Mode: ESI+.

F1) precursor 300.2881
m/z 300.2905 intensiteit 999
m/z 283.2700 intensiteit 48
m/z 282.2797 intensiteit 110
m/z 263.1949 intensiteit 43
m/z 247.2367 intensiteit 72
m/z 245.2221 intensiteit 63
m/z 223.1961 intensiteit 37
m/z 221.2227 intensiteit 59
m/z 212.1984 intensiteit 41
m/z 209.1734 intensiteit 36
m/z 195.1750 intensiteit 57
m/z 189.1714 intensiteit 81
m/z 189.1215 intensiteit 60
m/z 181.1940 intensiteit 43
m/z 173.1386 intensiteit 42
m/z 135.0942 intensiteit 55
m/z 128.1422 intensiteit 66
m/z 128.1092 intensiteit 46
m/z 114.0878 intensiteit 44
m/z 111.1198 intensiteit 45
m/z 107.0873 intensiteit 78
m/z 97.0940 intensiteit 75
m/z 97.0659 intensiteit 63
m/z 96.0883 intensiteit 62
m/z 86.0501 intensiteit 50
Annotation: Best ion formula, uncertain: C18H38NO2+. Retention time: 7.2 min.

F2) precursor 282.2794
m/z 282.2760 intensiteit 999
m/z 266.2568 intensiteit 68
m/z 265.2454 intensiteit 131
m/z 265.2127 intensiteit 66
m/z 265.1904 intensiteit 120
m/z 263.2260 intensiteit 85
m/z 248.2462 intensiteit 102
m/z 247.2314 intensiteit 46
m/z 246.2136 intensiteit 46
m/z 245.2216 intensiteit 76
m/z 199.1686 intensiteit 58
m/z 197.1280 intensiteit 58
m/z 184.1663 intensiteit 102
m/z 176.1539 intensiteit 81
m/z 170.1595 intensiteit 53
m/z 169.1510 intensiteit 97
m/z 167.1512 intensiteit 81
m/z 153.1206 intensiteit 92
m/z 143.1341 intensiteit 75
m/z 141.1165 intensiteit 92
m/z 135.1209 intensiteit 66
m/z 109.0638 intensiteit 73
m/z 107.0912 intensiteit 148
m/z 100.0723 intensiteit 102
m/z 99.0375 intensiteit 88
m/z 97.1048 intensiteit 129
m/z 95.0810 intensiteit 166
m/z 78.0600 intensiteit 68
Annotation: Ion formula C18H36NO+; adduct and structure open. This scan alone may not settle the call. Retention time: 7.2 min.

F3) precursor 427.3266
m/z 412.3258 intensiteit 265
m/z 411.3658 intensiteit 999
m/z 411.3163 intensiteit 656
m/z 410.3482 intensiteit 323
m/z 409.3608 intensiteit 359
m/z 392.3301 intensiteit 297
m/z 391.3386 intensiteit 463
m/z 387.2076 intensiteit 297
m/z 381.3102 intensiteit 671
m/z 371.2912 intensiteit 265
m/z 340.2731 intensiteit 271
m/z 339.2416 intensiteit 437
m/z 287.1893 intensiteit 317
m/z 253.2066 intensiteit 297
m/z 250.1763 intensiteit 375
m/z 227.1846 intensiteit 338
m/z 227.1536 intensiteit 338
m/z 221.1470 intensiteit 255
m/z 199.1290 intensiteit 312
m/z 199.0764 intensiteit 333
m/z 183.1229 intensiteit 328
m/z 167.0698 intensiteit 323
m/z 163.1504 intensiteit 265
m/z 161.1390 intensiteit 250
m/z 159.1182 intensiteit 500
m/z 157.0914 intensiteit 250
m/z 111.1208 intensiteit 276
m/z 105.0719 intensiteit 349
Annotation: Small ions: 161.1390 C6H17N4O+. Formula: undetermined. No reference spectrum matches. Retention time: 7.3 min.

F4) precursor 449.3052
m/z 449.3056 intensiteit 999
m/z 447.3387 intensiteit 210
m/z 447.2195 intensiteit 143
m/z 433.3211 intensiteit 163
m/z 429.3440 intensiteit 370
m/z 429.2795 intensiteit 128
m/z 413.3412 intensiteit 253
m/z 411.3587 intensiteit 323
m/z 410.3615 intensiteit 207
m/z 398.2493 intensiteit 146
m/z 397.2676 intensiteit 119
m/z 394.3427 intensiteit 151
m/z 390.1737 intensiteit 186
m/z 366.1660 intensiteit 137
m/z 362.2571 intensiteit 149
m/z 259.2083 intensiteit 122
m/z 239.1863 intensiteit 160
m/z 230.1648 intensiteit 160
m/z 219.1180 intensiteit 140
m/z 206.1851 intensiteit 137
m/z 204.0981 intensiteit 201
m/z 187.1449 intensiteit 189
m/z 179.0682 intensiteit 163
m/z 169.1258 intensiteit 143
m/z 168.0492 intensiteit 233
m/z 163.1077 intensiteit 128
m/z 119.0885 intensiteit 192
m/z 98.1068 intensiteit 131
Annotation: Best ion formula, uncertain: C28H42NaO3+. Another ion of the same compound would help confirm this. Much of the strong signal is not assigned to this ion. Retention time: 7.3 min.

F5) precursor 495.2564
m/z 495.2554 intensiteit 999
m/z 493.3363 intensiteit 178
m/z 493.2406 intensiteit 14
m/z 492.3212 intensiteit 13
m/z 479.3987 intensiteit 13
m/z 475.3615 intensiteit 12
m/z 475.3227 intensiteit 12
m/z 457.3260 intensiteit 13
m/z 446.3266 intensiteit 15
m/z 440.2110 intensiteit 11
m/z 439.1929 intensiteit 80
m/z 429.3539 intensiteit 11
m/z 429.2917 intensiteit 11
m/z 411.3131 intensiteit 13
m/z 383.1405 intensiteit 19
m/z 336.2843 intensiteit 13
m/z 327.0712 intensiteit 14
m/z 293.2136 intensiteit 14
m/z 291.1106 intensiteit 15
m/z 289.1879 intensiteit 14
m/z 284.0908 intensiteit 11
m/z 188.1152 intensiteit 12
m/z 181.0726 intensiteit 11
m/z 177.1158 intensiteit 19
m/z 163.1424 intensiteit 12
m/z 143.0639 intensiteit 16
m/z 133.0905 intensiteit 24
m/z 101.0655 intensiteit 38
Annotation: Precursor loses C4H8 to 439.1929. Small ions: 163.1424 C7H19N2O2+. Formula: undetermined. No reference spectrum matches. Retention time: 7.3 min.

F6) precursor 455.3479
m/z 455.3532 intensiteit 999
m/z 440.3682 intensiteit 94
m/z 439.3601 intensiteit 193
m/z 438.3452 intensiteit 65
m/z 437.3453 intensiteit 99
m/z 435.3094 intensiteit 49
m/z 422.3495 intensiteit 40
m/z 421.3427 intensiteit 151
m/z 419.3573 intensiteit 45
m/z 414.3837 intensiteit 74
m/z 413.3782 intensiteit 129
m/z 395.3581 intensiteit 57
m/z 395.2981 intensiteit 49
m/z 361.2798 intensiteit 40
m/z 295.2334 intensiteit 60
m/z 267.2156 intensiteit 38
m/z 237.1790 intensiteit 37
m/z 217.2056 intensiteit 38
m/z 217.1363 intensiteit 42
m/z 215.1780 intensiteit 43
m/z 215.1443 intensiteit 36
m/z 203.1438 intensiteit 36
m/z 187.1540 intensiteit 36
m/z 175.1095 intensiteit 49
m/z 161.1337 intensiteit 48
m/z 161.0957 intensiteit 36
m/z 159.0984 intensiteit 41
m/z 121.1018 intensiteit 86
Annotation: Best ion formula, uncertain: C30H47O3+. Retention time: 7.3 min.

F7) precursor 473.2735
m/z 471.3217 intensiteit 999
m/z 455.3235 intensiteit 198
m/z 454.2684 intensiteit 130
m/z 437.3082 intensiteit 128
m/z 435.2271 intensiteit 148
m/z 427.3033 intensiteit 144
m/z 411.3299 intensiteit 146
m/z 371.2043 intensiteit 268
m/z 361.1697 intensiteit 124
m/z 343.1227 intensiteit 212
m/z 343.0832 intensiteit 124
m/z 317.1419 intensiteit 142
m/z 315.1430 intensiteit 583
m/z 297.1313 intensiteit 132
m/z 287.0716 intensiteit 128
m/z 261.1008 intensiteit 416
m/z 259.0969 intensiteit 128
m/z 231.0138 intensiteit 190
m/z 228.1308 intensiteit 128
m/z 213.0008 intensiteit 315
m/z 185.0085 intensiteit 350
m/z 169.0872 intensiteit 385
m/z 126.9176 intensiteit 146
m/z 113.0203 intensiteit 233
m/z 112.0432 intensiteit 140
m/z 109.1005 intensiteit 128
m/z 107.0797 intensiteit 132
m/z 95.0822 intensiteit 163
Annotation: Formula: undetermined. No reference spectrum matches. Retention time: 7.3 min.

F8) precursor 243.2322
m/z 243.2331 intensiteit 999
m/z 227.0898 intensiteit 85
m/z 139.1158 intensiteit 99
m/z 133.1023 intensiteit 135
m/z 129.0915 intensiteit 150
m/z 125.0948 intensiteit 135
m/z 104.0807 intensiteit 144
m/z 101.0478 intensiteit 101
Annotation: Best ion formula, uncertain: C15H31O2+. This scan alone may not settle the call. Retention time: 7.3 min.

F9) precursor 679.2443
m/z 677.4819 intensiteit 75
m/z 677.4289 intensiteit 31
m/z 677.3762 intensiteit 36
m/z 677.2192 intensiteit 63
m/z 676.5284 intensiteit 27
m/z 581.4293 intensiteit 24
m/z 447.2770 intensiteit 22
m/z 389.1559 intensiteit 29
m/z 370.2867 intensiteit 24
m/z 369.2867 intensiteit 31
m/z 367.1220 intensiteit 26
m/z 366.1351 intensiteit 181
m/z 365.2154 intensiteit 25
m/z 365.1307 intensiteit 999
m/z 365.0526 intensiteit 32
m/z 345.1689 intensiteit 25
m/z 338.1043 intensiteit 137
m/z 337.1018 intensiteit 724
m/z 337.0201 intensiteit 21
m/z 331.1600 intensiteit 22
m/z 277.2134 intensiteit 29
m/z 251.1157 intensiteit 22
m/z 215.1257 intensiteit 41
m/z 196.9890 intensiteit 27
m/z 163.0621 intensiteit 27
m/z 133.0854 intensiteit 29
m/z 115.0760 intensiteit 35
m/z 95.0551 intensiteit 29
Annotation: Formula candidates: C33H40N2NaO12+ 0.10. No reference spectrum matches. Retention time: 7.3 min.

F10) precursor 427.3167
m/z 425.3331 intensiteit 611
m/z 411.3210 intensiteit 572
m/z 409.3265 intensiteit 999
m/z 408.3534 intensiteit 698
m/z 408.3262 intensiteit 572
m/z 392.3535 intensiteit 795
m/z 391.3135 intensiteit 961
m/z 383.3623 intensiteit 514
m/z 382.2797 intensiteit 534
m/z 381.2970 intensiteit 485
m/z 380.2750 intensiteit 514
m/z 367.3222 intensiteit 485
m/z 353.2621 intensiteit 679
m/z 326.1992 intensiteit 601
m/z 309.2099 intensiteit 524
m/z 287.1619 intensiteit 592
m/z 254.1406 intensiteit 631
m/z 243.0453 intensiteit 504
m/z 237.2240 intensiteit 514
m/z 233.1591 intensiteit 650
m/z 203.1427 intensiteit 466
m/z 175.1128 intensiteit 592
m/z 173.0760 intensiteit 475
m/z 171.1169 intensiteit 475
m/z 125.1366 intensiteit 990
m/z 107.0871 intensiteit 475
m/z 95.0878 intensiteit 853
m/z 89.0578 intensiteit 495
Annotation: Best ion formula, uncertain: C28H43O3+. This scan alone may not settle the call. Retention time: 7.3 min.

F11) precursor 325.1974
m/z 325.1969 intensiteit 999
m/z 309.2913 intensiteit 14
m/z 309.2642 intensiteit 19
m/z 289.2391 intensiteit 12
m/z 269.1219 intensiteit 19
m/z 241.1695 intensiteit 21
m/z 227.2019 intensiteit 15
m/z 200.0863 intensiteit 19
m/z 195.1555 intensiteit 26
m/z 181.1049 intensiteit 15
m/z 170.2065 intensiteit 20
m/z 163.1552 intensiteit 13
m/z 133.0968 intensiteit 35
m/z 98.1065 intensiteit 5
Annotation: Ion formula C16H30NaO5+; adduct and structure open. Another ion of the same compound would help confirm this. Retention time: 7.4 min.

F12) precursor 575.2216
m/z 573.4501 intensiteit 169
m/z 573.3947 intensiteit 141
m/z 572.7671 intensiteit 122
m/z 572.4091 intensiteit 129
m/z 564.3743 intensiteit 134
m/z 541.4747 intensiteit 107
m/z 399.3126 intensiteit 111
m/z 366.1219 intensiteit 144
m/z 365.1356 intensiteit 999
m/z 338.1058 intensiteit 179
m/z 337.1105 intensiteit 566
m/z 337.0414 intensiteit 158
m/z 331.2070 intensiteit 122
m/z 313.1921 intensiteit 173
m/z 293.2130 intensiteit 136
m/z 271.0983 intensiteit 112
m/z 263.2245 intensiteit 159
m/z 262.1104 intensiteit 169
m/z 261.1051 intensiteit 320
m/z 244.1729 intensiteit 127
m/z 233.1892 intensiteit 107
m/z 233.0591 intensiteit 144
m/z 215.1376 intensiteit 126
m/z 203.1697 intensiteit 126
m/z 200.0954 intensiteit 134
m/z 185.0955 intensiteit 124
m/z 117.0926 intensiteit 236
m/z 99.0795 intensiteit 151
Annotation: Likely formula C31H36O9 ([M+Na]+, ion C31H36NaO9+). This scan alone may not settle the call. (p = 0.73). Retention time: 7.4 min.
Assigned peaks: 99.0795 C6H11O+; 117.0926 C6H13O2+; 271.0983 C16H15O4+; 293.2130 C18H29O3+; 337.1105 C20H17O5+

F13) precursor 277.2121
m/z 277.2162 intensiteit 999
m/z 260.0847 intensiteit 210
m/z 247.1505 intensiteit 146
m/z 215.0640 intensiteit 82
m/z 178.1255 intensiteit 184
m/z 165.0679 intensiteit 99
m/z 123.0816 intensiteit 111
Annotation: Best ion formula, uncertain: C18H29O2+. This scan alone may not settle the call. Retention time: 7.4 min.

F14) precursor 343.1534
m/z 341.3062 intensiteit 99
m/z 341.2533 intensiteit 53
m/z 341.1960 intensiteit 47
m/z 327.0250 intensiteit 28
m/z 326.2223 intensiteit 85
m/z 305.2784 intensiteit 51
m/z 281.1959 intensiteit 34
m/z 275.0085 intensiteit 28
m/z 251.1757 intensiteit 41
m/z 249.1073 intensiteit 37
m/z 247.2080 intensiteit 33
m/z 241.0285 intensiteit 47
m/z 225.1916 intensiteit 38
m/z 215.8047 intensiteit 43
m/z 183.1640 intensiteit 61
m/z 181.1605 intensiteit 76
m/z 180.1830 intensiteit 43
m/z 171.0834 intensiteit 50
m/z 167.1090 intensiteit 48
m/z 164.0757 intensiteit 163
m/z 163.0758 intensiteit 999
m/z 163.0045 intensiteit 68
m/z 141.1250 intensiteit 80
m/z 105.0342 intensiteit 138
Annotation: Likely Di(propylene glycol) dibenzoate, CC(COCC(C)OC(=O)c1ccccc1)OC(=O)c1ccccc1 or a close isomer (C20H22O5, [M+H]+). This scan alone may not settle the call. (p = 0.70). Retention time: 7.4 min.
Assigned peaks: 105.0342 C7H5O+; 163.0758 C10H11O2+
Possible structures for C20H22O5 [M+H]+ (probability): Di(propylene glycol) dibenzoate, CC(COCC(C)OC(=O)c1ccccc1)OC(=O)c1ccccc1: 38%; 3-(3-benzoyloxypropoxy)propyl benzoate, O=C(OCCCOCCCOC(=O)c1ccccc1)c1ccccc1: 8%; 2-(2-benzoyloxypropoxy)propyl benzoate, CC(COC(=O)c1ccccc1)OCC(C)OC(=O)c1ccccc1: 7%; other: 47%

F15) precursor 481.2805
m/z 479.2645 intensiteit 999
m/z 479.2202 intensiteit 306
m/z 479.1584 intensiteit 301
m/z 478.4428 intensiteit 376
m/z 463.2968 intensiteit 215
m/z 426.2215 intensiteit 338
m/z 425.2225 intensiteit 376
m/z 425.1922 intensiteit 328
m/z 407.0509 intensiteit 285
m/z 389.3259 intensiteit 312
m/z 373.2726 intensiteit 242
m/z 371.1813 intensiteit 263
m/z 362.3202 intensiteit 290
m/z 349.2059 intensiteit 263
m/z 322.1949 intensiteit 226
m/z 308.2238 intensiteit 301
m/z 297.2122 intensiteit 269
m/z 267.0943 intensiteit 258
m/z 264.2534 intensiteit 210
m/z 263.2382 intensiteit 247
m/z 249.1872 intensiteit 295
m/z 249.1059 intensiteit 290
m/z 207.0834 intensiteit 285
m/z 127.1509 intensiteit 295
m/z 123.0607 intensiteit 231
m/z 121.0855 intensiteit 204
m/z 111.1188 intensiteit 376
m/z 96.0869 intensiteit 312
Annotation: Best ion formula, uncertain: C24H42NaO8+. Another ion of the same compound would help confirm this. Retention time: 7.5 min.

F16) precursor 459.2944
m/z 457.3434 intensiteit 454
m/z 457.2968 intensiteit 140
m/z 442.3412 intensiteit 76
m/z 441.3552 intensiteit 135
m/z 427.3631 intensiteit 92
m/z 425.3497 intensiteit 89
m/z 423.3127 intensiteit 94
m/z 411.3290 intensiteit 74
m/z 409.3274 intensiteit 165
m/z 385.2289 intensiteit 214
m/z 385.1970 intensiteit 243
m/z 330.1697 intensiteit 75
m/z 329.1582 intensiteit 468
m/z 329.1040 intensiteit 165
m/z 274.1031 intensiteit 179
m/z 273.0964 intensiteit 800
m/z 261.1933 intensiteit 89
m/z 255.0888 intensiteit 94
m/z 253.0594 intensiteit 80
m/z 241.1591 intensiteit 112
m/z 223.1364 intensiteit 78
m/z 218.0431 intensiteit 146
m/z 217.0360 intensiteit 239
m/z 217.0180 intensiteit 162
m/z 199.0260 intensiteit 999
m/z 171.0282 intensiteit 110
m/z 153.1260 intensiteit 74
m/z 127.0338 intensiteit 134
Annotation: Best ion formula, uncertain: C24H43O8+. (p = 0.57). Retention time: 7.5 min.
Assigned peaks: 153.1260 C10H17O+; 171.0282 C7H7O5+; 199.0260 C8H7O6+; 217.0360 C8H9O7+; 241.1591 C17H21O+; 273.0964 C12H17O7+; 329.1582 C16H25O7+
Possible structures for C24H42O8 [M+H]+ (probability): tetrakis(2-methylpropyl) butane-1,2,3,4-tetracarboxylate, CC(C)COC(=O)CC(C(=O)OCC(C)C)C(CC(=O)OCC(C)C)C(=O)OCC(C)C: 4%; tetrabutyl butane-1,2,3,4-tetracarboxylate, CCCCOC(=O)CC(C(=O)OCCCC)C(CC(=O)OCCCC)C(=O)OCCCC: 4%; tetratert-butyl butane-1,2,3,4-tetracarboxylate, CC(C)(C)OC(=O)CC(C(=O)OC(C)(C)C)C(CC(=O)OC(C)(C)C)C(=O)OC(C)(C)C: 3%; tetrabutyl butane-1,2,2,4-tetracarboxylate, CCCCOC(=O)CCC(CC(=O)OCCCC)(C(=O)OCCCC)C(=O)OCCCC: 3%; other: 86%

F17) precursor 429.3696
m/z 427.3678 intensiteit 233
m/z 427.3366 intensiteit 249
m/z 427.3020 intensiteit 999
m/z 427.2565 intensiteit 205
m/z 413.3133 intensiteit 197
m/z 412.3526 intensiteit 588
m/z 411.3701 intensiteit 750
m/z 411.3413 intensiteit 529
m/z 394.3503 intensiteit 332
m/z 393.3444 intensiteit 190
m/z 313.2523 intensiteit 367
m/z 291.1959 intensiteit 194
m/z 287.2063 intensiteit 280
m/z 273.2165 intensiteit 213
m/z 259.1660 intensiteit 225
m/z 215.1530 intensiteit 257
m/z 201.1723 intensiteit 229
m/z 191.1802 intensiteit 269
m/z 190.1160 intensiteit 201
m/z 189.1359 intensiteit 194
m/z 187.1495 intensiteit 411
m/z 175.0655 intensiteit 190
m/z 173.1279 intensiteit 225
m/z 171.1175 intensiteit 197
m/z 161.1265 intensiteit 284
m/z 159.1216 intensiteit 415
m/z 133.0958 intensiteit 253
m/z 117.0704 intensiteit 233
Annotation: Small ions: 133.0958 C5H13N2O2+, 117.0704 C9H9+. Formula: undetermined. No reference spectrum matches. Retention time: 7.5 min.

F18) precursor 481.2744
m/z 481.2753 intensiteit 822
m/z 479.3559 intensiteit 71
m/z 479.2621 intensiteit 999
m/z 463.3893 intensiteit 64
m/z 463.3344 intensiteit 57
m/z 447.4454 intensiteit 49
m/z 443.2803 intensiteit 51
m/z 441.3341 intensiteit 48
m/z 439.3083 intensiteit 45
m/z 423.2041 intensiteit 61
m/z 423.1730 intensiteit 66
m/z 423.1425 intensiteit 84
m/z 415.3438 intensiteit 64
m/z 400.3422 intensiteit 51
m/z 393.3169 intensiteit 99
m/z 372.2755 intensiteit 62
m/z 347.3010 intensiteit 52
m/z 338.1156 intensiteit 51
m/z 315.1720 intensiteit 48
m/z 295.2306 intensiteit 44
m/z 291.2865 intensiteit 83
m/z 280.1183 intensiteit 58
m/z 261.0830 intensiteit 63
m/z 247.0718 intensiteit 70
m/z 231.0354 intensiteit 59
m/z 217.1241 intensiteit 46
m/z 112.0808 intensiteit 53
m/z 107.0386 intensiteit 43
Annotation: Best ion formula, uncertain: C24H42NaO8+. Another ion of the same compound would help confirm this. Retention time: 7.5 min.

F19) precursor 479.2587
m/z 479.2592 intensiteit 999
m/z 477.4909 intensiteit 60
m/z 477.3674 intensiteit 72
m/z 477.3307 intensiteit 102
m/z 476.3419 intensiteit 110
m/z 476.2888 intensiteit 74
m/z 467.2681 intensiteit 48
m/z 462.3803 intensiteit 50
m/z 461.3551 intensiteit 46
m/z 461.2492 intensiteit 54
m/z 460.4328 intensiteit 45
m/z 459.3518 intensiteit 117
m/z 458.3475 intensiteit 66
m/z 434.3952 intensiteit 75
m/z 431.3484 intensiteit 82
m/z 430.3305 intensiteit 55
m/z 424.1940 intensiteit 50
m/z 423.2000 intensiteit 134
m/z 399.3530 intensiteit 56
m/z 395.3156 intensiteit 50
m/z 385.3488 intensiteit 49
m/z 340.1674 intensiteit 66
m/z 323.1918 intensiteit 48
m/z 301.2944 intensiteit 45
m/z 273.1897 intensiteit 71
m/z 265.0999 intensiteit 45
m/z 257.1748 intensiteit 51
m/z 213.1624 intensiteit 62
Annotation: Precursor loses H2O to 461.2492, C4H8 to 423.2000. Formula: undetermined. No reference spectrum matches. Retention time: 7.5 min.

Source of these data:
Organism: Homo sapiens
Instrument: maXis
Extract: 80% methanol
Material: skin swab
Method: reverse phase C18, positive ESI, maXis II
Treatment: decomposition of donor body outdoors
Clinical group: deceased
Project: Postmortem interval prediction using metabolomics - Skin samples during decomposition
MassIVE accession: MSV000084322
